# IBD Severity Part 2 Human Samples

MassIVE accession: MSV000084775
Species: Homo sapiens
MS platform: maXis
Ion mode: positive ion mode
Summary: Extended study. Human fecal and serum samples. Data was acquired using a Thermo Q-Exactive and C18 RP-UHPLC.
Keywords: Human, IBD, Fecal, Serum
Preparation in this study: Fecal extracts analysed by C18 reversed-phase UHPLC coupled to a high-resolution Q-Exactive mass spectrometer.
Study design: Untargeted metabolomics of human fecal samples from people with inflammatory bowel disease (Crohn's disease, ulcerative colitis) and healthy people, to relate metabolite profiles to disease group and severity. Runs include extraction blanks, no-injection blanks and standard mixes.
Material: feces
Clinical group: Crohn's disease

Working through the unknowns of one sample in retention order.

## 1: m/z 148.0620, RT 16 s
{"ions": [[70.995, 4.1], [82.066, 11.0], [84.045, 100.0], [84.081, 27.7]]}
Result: Best ion formula, uncertain: C5H10NO4+. (p = 0.51).
Chance of each structure for C5H9NO4 [M+H]+: glutamic acid, NC(CCC(=O)O)C(=O)O 0.44 | something else 0.56
Assigned peaks: 84.045 C4H6NO+ loss of CH2O2 + H2O

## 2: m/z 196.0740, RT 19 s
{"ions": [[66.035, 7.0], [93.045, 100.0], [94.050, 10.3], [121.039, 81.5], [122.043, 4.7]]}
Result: Ion C8H10N3O3+, likely [M+H]+ of C8H9N3O3; structure open. (p = 0.89).
Assigned peaks: 121.039 C6H5N2O+ loss of C2H5NO2 | 93.045 C5H5N2+ loss of C3H5NO3 | 66.035 C4H4N+ loss of C4H6N2O3

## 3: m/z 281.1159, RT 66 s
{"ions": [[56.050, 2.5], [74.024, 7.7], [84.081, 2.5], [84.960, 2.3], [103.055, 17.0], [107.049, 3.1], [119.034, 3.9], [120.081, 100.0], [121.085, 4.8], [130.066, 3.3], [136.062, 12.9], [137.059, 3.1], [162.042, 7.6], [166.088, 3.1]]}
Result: [M+H]+ of C13H16N2O5; best candidate, uncertain: beta-aspartyl-phenylalanine, NC(CC(=O)NC(Cc1ccccc1)C(=O)O)C(=O)O. (p = 0.52).
Chance of each structure for C13H16N2O5 [M+H]+: beta-aspartyl-phenylalanine, NC(CC(=O)NC(Cc1ccccc1)C(=O)O)C(=O)O 0.52 | Asp-Phe, NC(CC(=O)O)C(=O)NC(Cc1ccccc1)C(=O)O 0.06 | something else 0.42
Assigned peaks: 120.081 C8H10N+ loss of C5H7NO5 | 103.055 C8H7+ loss of C5H10N2O5 | 74.024 C2H4NO2+

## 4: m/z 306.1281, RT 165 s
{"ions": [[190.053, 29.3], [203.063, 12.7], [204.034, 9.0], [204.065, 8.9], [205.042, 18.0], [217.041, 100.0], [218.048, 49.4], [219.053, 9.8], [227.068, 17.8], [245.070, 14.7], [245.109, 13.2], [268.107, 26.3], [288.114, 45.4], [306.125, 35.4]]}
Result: [M+H]+ of C15H16FN3O3, probably NCCNc1cc2c(cc1F)c(=O)c(C(=O)O)cn2C1CC1. Class: Quinolines and derivatives. (p = 0.72).
Chance of each structure for C15H16FN3O3 [M+H]+: NCCNc1cc2c(cc1F)c(=O)c(C(=O)O)cn2C1CC1 0.72 | something else 0.28
Assigned peaks: 306.125 C15H17FN3O3+ precursor | 288.114 C15H15FN3O2+ loss of H2O | 245.109 C14H14FN2O+ loss of CH3NO2 | 245.070 C13H10FN2O2+ loss of C2H7NO | 227.068 C14H11O3+ loss of CH6FN3 | 217.041 C11H6FN2O2+ loss of C4H11NO | 204.065 C11H10NO3+ loss of C4H7FN2

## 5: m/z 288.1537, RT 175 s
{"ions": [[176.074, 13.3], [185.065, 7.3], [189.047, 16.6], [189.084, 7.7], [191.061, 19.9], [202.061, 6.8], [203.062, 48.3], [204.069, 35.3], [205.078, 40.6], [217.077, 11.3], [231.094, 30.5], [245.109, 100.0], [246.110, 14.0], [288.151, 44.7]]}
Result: [M+H]+ of C16H18FN3O, probably 1-cyclopropyl-6-fluoro-7-piperazin-1-ylquinolin-4-one, O=c1ccn(C2CC2)c2cc(N3CCNCC3)c(F)cc12. (p = 0.74).
Chance of each structure for C16H18FN3O [M+H]+: 1-cyclopropyl-6-fluoro-7-piperazin-1-ylquinolin-4-one, O=c1ccn(C2CC2)c2cc(N3CCNCC3)c(F)cc12 0.74 | something else 0.26
Assigned peaks: 288.151 C16H19FN3O+ precursor | 245.109 C14H14FN2O+ loss of C2H5N | 231.094 C13H12FN2O+ loss of C3H7N | 217.077 C12H10FN2O+ loss of C4H9N | 205.078 C11H10FN2O+ loss of C5H9N | 203.062 C11H8FN2O+ loss of C5H11N | 191.061 C10H8FN2O+ loss of C6H11N | 189.047 C10H6FN2O+ loss of C6H13N

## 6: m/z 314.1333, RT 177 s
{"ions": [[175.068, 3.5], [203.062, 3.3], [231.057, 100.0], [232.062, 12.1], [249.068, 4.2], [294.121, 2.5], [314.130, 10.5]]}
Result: Best ion formula, uncertain: C17H17FN3O2+. Another ion of the same compound would help confirm this. (p = 0.62)

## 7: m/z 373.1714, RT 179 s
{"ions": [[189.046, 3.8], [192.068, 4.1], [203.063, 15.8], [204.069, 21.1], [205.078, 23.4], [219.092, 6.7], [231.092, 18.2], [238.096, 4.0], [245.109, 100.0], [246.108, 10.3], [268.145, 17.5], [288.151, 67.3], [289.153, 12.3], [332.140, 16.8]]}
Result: Best ion formula, uncertain: C19H22FN4O3+. (p = 0.73).
Assigned peaks: 332.140 C17H19FN3O3+ loss of C2H3N | 205.078 C11H10FN2O+ loss of C8H12N2O2

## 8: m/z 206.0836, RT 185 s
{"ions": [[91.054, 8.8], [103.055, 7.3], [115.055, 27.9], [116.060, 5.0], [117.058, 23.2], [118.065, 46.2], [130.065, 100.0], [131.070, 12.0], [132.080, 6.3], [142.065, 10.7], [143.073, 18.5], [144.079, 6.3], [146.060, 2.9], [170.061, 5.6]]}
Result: [M+H]+ of C11H11NO3, probably Indolelactic acid, O=C(O)C(O)Cc1c[nH]c2ccccc12. Class: Indoles and derivatives. (p = 0.89).
Chance of each structure for C11H11NO3 [M+H]+: Indolelactic acid, O=C(O)C(O)Cc1c[nH]c2ccccc12 0.89 | something else 0.11
Assigned peaks: 170.061 C11H8NO+ loss of 2 H2O | 142.065 C10H8N+ loss of CH2O2 + H2O | 132.080 C9H10N+ from *Cc1c[nH]c2ccccc12 | 130.065 C9H8N+ indolylmethyl (quinolinium) | 118.065 C8H8N+ from *c1c[nH]c2ccccc12 | 115.055 C9H7+ loss of C2H5NO3 | 103.055 C8H7+ loss of C3H5NO3 | 91.054 C7H7+ loss of C4H5NO3

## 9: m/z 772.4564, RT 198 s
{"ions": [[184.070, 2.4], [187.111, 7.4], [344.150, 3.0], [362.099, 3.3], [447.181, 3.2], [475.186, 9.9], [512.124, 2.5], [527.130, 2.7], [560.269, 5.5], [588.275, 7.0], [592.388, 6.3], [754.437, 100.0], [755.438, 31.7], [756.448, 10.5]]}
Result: Ion C39H66NO14+, likely [M+H]+ of C39H65NO14; structure open. (p = 0.75).
Assigned peaks: 754.437 C39H64NO13+ loss of H2O | 560.269 C26H42NO12+ | 187.111 C13H15O+

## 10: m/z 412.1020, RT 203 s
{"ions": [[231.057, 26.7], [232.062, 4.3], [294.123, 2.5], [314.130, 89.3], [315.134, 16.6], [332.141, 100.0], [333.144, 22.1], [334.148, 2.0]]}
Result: [M+H]+ of C17H18FN3O6S, probably sulfociprofloxacin, O=C(O)c1cn(C2CC2)c2cc(N3CCN(S(=O)(=O)O)CC3)c(F)cc2c1=O. Class: Quinolines and derivatives. (p = 0.77).
Chance of each structure for C17H18FN3O6S [M+H]+: sulfociprofloxacin, O=C(O)c1cn(C2CC2)c2cc(N3CCN(S(=O)(=O)O)CC3)c(F)cc2c1=O 0.77 | something else 0.23
Assigned peaks: 332.141 C17H19FN3O3+ from *N1CCN(c2cc3c(cc2F)c(=O)c(C(=O)O)cn3C2CC2)CC1 | 314.130 C17H17FN3O2+ loss of H2O4S

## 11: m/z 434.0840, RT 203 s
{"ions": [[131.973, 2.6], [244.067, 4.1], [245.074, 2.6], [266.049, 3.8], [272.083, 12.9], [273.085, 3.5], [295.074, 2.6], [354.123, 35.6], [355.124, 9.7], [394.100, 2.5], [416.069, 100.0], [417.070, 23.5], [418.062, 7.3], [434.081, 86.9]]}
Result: [M+Na]+ of C17H18FN3O6S, probably sulfociprofloxacin, O=C(O)c1cn(C2CC2)c2cc(N3CCN(S(=O)(=O)O)CC3)c(F)cc2c1=O. Another ion of the same compound would help confirm this. (p = 0.71).
Assigned peaks: 434.081 C17H18FN3NaO6S+ precursor | 416.069 C17H16FN3NaO5S+ loss of H2O | 354.123 C17H18FN3NaO3+ loss of SO3

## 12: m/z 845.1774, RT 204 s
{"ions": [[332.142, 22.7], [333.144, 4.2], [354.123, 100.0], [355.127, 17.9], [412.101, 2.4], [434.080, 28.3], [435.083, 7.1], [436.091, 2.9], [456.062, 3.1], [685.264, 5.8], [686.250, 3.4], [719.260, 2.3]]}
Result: Best ion formula, uncertain: C34H36F2N6NaO12S2+. Another ion of the same compound would help confirm this. (p = 0.73)

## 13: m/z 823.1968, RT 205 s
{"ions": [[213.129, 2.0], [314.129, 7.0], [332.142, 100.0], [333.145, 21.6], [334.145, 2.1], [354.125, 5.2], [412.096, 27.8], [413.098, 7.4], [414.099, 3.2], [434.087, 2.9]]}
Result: Best ion formula, uncertain: C34H37F2N6O12S2+. (p = 0.75).
Chance of each structure for C17H18FN3O6S [2M+H]+: sulfociprofloxacin, O=C(O)c1cn(C2CC2)c2cc(N3CCN(S(=O)(=O)O)CC3)c(F)cc2c1=O 0.30 | something else 0.70

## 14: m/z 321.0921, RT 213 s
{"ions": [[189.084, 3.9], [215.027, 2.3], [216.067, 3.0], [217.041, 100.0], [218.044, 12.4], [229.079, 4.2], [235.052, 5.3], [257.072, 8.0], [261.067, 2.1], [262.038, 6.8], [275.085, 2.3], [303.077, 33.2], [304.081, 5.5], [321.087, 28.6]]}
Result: Likely metal adduct ion. (p = 0.70)

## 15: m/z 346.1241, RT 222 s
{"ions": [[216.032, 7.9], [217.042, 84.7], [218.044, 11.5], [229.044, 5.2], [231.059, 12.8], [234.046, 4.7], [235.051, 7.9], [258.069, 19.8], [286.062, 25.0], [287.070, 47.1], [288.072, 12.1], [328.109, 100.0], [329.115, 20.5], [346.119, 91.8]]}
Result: [M+H]+ of C17H16FN3O4, probably 3-oxociprofloxacin, O=C1CN(c2cc3c(cc2F)c(=O)c(C(=O)O)cn3C2CC2)CCN1. Class: Quinolines and derivatives. (p = 0.71).
Chance of each structure for C17H16FN3O4 [M+H]+: 3-oxociprofloxacin, O=C1CN(c2cc3c(cc2F)c(=O)c(C(=O)O)cn3C2CC2)CCN1 0.71 | something else 0.29
Assigned peaks: 346.119 C17H17FN3O4+ precursor | 328.109 C17H15FN3O3+ loss of H2O | 287.070 C16H12FO4+ loss of CH5N3 | 286.062 C14H9FN3O3+ loss of C3H8O | 258.069 C13H9FN3O2+ loss of C4H8O2

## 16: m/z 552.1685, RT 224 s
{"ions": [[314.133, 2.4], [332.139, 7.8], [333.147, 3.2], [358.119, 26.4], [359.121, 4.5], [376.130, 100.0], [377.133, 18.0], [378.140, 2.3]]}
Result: Best ion formula, uncertain: C24H27FN3O11+. (p = 0.53).
Assigned peaks: 376.130 C18H19FN3O5+ loss of C6H8O6

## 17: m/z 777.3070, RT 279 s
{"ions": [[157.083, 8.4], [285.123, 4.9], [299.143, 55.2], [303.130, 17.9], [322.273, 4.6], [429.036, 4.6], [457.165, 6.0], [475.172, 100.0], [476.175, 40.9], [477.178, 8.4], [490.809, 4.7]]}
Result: Ion C39H45N4O13+, likely [M+H]+ of C39H44N4O13; structure open. (p = 0.71)

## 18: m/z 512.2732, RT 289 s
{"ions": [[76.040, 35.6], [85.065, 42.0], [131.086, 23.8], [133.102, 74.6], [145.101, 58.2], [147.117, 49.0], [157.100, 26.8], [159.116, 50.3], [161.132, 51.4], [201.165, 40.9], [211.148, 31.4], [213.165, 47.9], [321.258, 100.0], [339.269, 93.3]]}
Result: Best ion formula, uncertain: C26H42NO7S+. Class: Steroids and steroid derivatives. (p = 0.67).
Chance of each structure for C26H41NO7S [M+H]+: CC(CCC(=O)NCC(=O)O)C1CCC2C3CC=C4CC(OS(=O)(=O)O)CCC4(C)C3CCC12C 0.13 | something else 0.87
Assigned peaks: 161.132 C12H17+ | 159.116 C12H15+ | 157.100 C12H13+ | 147.117 C11H15+ | 145.101 C11H13+ | 133.102 C10H13+ | 131.086 C10H11+ | 85.065 C5H9O+ | 76.040 C2H6NO2+

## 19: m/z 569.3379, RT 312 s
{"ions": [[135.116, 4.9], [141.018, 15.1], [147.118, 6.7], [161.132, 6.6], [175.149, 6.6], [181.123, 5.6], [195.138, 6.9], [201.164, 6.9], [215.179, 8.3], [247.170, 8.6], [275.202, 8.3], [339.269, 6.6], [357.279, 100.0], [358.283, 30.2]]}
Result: [M+H]+ of C30H48O10; probably CC(CCC(=O)O)C1CCC2C3C(O)CC4CC(OC5OC(C(=O)O)C(O)C(O)C5O)CCC4(C)C3CCC12C or a near isomer. Class: Steroids and steroid derivatives. (p = 0.84).
Assigned peaks: 357.279 C24H37O2+ | 339.269 C24H35O+ | 275.202 C18H27O2+ | 247.170 C16H23O2+ | 215.179 C16H23+ | 201.164 C15H21+ | 195.138 C12H19O2+ | 181.123 C11H17O2+ | 175.149 C13H19+ | 161.132 C12H17+ | 141.018 C6H5O4+ | 135.116 C10H15+

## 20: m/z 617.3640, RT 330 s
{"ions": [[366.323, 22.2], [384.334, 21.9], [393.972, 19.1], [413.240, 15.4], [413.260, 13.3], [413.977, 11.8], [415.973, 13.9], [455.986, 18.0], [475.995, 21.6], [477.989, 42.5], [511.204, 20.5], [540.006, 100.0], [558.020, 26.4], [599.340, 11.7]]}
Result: Ion formula C35H50N2NaO6+; adduct and structure open. Another ion of the same compound would help confirm this. Much of the strong signal is not assigned to this ion.

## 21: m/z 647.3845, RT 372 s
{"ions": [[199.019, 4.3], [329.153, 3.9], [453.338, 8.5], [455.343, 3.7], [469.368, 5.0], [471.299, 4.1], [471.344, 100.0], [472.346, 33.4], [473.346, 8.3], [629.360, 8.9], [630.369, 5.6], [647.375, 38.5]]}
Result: Ion C34H56NaO10+, likely [M+Na]+ of C34H56O10; structure open. (p = 0.85).
Assigned peaks: 647.375 C34H56NaO10+ precursor | 629.360 C34H54NaO9+ loss of H2O | 469.368 C31H49O3+ loss of C3H7NaO7

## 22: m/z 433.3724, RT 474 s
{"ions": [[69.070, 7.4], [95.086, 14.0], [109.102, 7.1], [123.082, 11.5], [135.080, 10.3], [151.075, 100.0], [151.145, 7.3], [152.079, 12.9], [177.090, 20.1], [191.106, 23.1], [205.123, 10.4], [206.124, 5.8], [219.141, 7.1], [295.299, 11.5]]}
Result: Ion C28H49O3+, likely [M+H]+ of C28H48O3; structure open. Class: Prenol lipids. (p = 0.89).
Chance of each structure for C28H48O3 [M+H]+: 13'-Hydroxy-gamma-tocopherol, Cc1c(O)cc2c(c1C)OC(C)(CCCC(C)CCCC(C)CCCC(C)CO)CC2 0.30 | Cc1cc(O)c(C)c2c1OC(C)(CCCC(C)CCCC(C)CCCC(C)CO)CC2 (in silico) 0.04 | something else 0.66
Assigned peaks: 295.299 C20H39O+ loss of C8H10O2 | 205.123 C13H17O2+ | 191.106 C12H15O2+ | 177.090 C11H13O2+ | 151.075 C9H11O2+ | 135.080 C9H11O+ | 109.102 C8H13+ | 95.086 C7H11+ | 69.070 C5H9+
